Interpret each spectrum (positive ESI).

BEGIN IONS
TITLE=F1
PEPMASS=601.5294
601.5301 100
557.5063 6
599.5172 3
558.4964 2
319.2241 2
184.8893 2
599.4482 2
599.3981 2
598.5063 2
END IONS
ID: Likely inorganic or metal-containing ion. This scan alone may not settle the call. RT 10.0 min.

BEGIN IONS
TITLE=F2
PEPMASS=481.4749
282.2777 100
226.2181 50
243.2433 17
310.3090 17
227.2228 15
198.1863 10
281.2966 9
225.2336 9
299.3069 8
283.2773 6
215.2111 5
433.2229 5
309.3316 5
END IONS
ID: Peaks explained: 243.2433 C14H31N2O+, 226.2181 C14H28NO+. Likely formula C30H60N2O2 ([M+H]+, ion C30H61N2O2+). RT 10.0 min.

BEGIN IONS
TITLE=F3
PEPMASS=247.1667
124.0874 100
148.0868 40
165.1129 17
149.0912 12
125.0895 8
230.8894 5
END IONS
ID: Assigned ions: 165.1129 C8H13N4+, 148.0868 C8H10N3+, 124.0874 C6H10N3+. Ion formula probably C12H19N6+. RT 9.9 min.

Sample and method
Organism: Homo sapiens
MS platform: maXis
Sample: time: time point 5; extract: methanol; material: saliva
Dataset: SEED - Saliva Metabolomics
